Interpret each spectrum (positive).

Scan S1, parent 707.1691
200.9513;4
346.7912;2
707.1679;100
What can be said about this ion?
Reads as siloxane background ion. A better scan would help confirm this. (p = 0.93). Elutes at 10.0 min.

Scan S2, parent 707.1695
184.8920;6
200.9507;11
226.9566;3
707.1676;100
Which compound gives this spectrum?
Reads as siloxane background ion. A better scan would help confirm this. (p = 0.93). Elutes at 10.0 min.

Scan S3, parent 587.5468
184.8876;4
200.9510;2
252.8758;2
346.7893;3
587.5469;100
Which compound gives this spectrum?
Reads as inorganic or metal-containing ion. (p = 0.65). Elutes at 10.2 min.

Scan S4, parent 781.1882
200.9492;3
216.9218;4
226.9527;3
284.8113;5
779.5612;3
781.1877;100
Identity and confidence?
Reads as siloxane background ion. A better scan would help confirm this. (p = 0.93). Elutes at 10.5 min.

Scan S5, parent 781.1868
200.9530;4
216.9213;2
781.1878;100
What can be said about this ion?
Reads as siloxane background ion. A better scan would help confirm this. (p = 0.93). Elutes at 10.5 min.

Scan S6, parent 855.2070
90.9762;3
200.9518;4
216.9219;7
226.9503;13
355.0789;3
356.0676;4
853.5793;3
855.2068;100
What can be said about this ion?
Reads as siloxane background ion. A better scan would help confirm this. (p = 0.93). Elutes at 10.9 min.

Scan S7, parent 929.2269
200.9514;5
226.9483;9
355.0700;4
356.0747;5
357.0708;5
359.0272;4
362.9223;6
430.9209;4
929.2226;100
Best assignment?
Reads as siloxane background ion. A better scan would help confirm this. (p = 0.93). Elutes at 11.4 min.

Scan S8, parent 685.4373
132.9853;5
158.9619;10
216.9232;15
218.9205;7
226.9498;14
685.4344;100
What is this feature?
Best ion formula, uncertain: C42H63NaO4P+. Another ion of the same compound would help confirm this. Elutes at 11.7 min.

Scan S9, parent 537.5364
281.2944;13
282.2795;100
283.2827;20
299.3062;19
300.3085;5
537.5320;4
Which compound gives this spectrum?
[M+H]+ of C34H68N2O2; a weak lead is N-[2-(hexadecanoylamino)ethyl]hexadecanamide, CCCCCCCCCCCCCCCC(=O)NCCNC(=O)CCCCCCCCCCCCCCC or something close to it. (p = 0.68). Elutes at 12.0 min.
Candidates for C34H68N2O2 [M+H]+, with the chance of each: N-[2-(hexadecanoylamino)ethyl]hexadecanamide, CCCCCCCCCCCCCCCC(=O)NCCNC(=O)CCCCCCCCCCCCCCC (0.68) | something else (0.32)
Peak formulas, by exact mass: 537.5320 C34H69N2O2+ (precursor) | 299.3062 C18H39N2O+ | 282.2795 C18H36NO+ | 281.2944 C18H37N2+

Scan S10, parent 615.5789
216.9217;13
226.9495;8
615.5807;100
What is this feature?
Reads as inorganic or metal-containing ion. A better scan would help confirm this. (p = 0.78). Elutes at 12.2 min.

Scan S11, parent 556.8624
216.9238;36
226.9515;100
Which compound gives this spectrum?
Reads as inorganic or metal-containing ion. A better scan would help confirm this. (p = 0.70). Elutes at 12.6 min.

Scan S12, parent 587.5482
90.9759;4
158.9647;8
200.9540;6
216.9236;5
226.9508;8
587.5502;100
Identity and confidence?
Reads as inorganic or metal-containing ion. (p = 0.80). Elutes at 13.0 min.

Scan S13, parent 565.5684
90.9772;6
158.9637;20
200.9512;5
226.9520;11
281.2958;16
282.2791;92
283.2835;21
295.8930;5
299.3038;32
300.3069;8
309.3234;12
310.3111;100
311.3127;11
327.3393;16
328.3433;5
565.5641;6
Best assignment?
Likely N-[2-(hexadecanoylamino)ethyl]octadecanamide, CCCCCCCCCCCCCCCCCC(=O)NCCNC(=O)CCCCCCCCCCCCCCC or a close isomer (C36H72N2O2, [M+H]+). Likely class: Fatty Acyls. A better scan would help confirm this. (p = 0.72). Elutes at 13.1 min.
Candidates for C36H72N2O2 [M+H]+, with the chance of each: N-[2-(hexadecanoylamino)ethyl]octadecanamide, CCCCCCCCCCCCCCCCCC(=O)NCCNC(=O)CCCCCCCCCCCCCCC (0.72) | something else (0.28)
Peak formulas, by exact mass: 565.5641 C36H73N2O2+ (precursor) | 310.3111 C20H40NO+ | 282.2791 C18H36NO+ | 281.2958 C18H37N2+

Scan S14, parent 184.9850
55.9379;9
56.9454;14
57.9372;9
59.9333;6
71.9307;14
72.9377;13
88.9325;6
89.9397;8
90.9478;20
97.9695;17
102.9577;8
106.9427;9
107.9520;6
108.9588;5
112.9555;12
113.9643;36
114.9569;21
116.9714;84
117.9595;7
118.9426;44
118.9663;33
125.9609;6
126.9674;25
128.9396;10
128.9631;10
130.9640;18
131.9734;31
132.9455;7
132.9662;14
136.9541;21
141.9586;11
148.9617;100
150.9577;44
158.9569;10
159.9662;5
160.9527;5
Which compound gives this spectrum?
Reads as inorganic or metal-containing ion. (p = 0.80). Elutes at 13.3 min.

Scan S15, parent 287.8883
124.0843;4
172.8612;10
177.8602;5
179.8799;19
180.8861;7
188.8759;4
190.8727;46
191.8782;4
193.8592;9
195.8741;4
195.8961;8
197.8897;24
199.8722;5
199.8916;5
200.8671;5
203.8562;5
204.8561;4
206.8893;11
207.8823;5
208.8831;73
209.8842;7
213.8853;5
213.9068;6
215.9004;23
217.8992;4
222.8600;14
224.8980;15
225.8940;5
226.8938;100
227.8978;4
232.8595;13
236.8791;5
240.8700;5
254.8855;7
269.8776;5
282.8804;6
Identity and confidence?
Reads as inorganic or metal-containing ion. (p = 0.80). Elutes at 13.3 min.

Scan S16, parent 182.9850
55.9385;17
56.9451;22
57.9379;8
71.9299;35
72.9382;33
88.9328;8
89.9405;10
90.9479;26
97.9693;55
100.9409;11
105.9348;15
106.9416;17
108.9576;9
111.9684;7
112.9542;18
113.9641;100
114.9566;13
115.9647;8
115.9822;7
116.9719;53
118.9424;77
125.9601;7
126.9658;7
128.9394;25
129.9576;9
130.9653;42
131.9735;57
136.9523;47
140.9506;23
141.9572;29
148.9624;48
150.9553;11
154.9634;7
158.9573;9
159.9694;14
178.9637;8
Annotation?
Reads as inorganic or metal-containing ion. (p = 0.80). Elutes at 13.3 min.

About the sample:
Acquired on: maXis
Run type: blank
Method: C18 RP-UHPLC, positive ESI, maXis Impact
Title: Sytem wide MS class 2018 Food group 1 meat
Keywords: meat, food, GFOP
